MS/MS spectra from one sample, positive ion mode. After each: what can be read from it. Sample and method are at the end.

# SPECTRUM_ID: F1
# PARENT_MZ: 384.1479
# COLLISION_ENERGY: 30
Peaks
126.0221		409 <C2H8NO3S+>
165.0912		146 <C10H13O2+>
179.0704		68 <C10H11O3+>
189.0912		91 <C12H13O2+>
189.1275		50 <C13H17O+>
199.1118		66 <C14H15O+>
203.1068		89 <C13H15O2+>
213.1275		85 <C15H17O+>
215.1069		91 <C14H15O2+>
217.1224		199 <C14H17O2+>
231.1381		566 <C15H19O2+>
241.1224		217 <C16H17O2+>
259.1330		999 <C16H19O3+>
-> C18H26NO6S+; most likely C18H25NO6S as [M+H]+. No structure assigned.

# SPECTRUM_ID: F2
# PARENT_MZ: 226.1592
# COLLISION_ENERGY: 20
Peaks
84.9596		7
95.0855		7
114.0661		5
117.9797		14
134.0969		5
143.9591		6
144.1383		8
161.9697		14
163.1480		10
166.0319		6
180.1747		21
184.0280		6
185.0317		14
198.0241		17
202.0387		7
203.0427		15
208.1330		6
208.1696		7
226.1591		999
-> Ion formula probably C16H20N+. This spectrum alone may not be enough to confirm it.

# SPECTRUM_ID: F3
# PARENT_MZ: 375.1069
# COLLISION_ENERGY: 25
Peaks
141.0179		48 <C6H5O4+>
171.0800		999 <C12H11O+>
172.0836		61
-> Ion formula probably C19H19O8+. A better scan would help confirm this.

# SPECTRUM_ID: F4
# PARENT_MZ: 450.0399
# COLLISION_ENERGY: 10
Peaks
221.1531		7
239.1637		11
273.1104		6
274.1431		7
370.0829		73 <C16H15F3N3O2S+>
450.0398		999 <C16H15F3N3O5S2+ precursor>
-> [M+H]+ of C16H14F3N3O5S2; a weak lead is Cc1c(OCC(F)(F)F)ccnc1CSc1nc2ccc(OS(=O)(=O)O)cc2[nH]1 or something close to it. A better scan would help confirm this.
Chance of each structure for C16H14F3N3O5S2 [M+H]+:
  Cc1c(OCC(F)(F)F)ccnc1CSc1nc2ccc(OS(=O)(=O)O)cc2[nH]1 (31%)
  Cc1c(OCC(F)(F)F)ccnc1CSc1nc2c(OS(=O)(=O)O)cccc2[nH]1 (23%)
  not listed (46%)

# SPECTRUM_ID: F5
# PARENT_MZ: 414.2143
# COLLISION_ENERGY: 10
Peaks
289.1299		469 <C14H17N4O3+>
414.2144		999 <C21H28N5O4+ precursor>
-> C21H28N5O4+; most likely C21H27N5O4 as [M+H]+. No structure assigned. A better scan would help confirm this.

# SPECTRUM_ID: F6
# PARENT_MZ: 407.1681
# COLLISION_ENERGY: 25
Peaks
231.1361		6 <C13H20NaO2+>
245.1150		9 <C13H18NaO3+>
407.1680		999 <C19H28NaO8+ precursor>
-> C19H28NaO8+; most likely C19H28O8 as [M+Na]+. No structure assigned. A better scan would help confirm this.

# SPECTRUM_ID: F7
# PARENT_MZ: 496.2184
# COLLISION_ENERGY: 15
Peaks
267.1382		554 <C18H19O2+>
285.1487		587 <C18H21O3+>
320.1857		999 <C18H26NO4+>
496.2193		54 <C24H34NO10+ precursor>
-> Ion formula probably C24H34NO10+.

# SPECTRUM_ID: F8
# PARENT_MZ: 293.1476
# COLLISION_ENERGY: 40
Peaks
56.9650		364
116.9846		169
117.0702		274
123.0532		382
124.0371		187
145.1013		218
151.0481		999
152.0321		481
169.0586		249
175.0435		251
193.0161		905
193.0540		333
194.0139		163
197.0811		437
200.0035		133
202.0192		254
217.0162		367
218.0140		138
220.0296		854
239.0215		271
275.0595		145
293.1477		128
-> Ion formula probably C13H22N2NaO4+. Much of the strong signal is not assigned to this ion.

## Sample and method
Study organism: Homo sapiens
Data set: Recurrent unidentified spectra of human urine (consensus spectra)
